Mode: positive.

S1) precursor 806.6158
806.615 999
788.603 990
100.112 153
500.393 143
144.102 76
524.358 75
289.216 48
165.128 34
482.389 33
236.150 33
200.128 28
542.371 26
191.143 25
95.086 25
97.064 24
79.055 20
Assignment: Neutral losses: H2O to 788.603. Small ions: 144.102 C7H14NO2+, 100.112 C6H14N+. No formula scored well. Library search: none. tR 542 s.

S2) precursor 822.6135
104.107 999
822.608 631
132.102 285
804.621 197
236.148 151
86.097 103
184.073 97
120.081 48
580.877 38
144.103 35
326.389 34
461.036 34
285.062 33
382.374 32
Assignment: Small ions: 104.107 C5H14NO+, 86.097 C5H12N+. No formula scored well. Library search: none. tR 525 s.

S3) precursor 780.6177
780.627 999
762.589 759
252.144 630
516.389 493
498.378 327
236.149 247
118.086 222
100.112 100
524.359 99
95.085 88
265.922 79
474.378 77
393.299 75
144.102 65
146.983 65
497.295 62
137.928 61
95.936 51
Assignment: Small ions: 144.102 C7H14NO2+, 118.086 C5H12NO2+, 100.112 C6H14N+, 95.085 C7H11+. No formula scored well. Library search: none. tR 539 s.

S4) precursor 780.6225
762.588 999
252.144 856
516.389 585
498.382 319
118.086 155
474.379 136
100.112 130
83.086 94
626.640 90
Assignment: Small ions: 118.086 C5H12NO2+, 100.112 C6H14N+, 83.086 C6H11+. No formula scored well. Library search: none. tR 535 s.

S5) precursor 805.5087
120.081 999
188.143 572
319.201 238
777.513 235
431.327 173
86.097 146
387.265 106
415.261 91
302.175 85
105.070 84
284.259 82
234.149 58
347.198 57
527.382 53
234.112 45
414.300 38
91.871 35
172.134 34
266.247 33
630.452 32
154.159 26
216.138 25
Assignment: Ion formula probably C46H69N4O8+. tR 523 s.
Peak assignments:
- 777.513: C45H69N4O7+ loss of CO
- 431.327: C26H43N2O3+
- 415.261: C24H35N2O4+
- 387.265: C23H35N2O3+
- 347.198: C19H27N2O4+
- 319.201: C18H27N2O3+
- 302.175: C18H24NO3+
- 284.259: C17H34NO2+
- 234.149: C14H20NO2+
- 234.112: C13H16NO3+
- 188.143: C13H18N+
- 120.081: C8H10N+
- 105.070: C8H9+
- 86.097: C5H12N+

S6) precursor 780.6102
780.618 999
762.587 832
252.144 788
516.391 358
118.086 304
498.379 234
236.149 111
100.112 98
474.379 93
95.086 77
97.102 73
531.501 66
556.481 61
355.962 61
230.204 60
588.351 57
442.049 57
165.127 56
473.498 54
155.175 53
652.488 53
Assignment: Small ions: 118.086 C5H12NO2+, 100.112 C6H14N+, 97.102 C7H13+, 95.086 C7H11+. No formula scored well. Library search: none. tR 538 s.

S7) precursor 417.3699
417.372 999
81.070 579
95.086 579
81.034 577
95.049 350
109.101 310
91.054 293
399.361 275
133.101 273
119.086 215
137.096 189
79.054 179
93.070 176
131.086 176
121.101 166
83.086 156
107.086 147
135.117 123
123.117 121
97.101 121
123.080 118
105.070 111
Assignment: A weak lead: FA 28:4, C28H48O2, [M+H]+. tR 545 s.
Peak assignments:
- 417.372: C28H49O2+ precursor
- 399.361: C28H47O+ loss of H2O
- 137.096: C9H13O+
- 135.117: C10H15+
- 133.101: C10H13+
- 131.086: C10H11+
- 123.117: C9H15+
- 123.080: C8H11O+
- 121.101: C9H13+
- 119.086: C9H11+
- 109.101: C8H13+
- 107.086: C8H11+
- 105.070: C8H9+
- 97.101: C7H13+
- 95.086: C7H11+
- 95.049: C6H7O+
- 93.070: C7H9+
- 91.054: C7H7+
- 83.086: C6H11+
- 81.070: C6H9+
- 81.034: C5H5O+
- 79.054: C6H7+

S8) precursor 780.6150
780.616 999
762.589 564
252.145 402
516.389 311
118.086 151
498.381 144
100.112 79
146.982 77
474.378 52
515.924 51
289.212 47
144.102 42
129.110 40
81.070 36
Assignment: Small ions: 144.102 C7H14NO2+, 118.086 C5H12NO2+, 100.112 C6H14N+, 81.070 C6H9+. No formula scored well. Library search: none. tR 536 s.

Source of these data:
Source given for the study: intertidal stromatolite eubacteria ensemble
Mass spectrometer: Q Exactive
Preparation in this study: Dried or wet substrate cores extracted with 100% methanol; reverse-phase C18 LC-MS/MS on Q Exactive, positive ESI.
Material: stromatolite substrate core
Time: day 1
Setting: Middle of pool
Method: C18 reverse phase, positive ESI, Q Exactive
Core depth: bottom
Extract: methanol (100%)
Title: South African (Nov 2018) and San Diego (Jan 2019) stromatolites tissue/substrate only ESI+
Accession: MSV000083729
